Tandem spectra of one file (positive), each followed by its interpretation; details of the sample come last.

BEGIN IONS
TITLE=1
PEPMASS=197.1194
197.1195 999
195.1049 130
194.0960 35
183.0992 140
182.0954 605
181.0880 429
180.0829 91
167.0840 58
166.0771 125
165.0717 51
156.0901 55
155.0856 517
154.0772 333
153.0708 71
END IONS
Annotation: Neutral losses: CH5N to 166.0771. By mass alone: 155.0856 C12H11+. No confident formula. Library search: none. RT 287 s.

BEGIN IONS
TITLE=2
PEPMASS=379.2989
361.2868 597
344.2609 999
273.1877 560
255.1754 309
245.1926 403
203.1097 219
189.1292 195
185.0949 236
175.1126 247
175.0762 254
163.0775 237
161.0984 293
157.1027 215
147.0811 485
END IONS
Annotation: Neutral losses: H2O to 361.2868, H2O + NH3 to 344.2609. No confident formula. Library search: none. RT 289 s.

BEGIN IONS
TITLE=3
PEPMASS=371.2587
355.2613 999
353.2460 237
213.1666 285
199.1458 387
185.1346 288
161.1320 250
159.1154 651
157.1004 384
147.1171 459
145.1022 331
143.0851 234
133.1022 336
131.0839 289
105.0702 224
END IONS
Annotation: C24H35O3+; most likely C24H38O5 as [M+H-2H2O]+. No structure assigned. RT 298 s.

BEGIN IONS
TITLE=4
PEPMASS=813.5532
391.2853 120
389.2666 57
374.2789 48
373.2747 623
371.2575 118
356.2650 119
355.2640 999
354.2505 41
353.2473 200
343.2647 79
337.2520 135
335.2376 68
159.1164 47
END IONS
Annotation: Best ion formula, uncertain: C48H77O10+. This ion alone may not settle the call. Estimated probability 0.62. RT 298 s.
Annotated peaks: 391.2853 C24H39O4+ | 389.2666 C24H37O4+ | 373.2747 C24H37O3+ | 371.2575 C24H35O3+ | 355.2640 C24H35O2+ | 353.2473 C24H33O2+ | 337.2520 C24H33O+ | 335.2376 C24H31O+ | 159.1164 C12H15+

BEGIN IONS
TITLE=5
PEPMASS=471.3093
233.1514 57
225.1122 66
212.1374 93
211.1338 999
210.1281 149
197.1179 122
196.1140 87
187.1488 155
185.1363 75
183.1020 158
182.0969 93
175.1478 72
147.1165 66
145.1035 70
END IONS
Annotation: The ion is C29H43O5+. This scan alone may not settle the call. RT 302 s.

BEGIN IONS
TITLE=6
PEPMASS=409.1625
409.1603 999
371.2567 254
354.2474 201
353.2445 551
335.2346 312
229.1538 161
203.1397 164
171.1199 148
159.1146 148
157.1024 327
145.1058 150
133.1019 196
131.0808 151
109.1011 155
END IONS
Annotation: Best ion formula, uncertain: C22H26NaO6+. This scan alone may not settle the call. Some main peaks are unassigned, so the spectrum may be mixed. RT 304 s.

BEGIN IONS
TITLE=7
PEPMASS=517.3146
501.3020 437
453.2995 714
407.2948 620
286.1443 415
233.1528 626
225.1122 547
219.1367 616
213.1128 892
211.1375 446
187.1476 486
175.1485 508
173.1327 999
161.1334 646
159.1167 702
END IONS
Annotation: C30H45O7+; most likely C30H44O7 as [M+H]+. No structure assigned. Estimated probability 0.76. RT 304 s.
Annotated peaks: 453.2995 C29H41O4+ (CH2O2 + H2O lost) | 407.2948 C28H39O2+ | 233.1528 C15H21O2+ | 225.1122 C12H17O4+ | 219.1367 C14H19O2+ | 187.1476 C14H19+ | 175.1485 C13H19+ | 173.1327 C13H17+ | 159.1167 C12H15+

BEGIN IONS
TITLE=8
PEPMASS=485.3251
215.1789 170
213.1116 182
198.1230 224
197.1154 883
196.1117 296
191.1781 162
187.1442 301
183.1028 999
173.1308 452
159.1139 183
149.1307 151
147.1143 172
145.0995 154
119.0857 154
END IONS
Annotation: The ion is C30H45O5+. This scan alone may not settle the call. RT 305 s.

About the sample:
Sample origin: Mus musculus
Mass spectrometer: impact
Extract: methanol-water (1:1)
Method: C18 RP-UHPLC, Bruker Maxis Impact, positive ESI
Health: healthy
Material: caecum tissue
Project: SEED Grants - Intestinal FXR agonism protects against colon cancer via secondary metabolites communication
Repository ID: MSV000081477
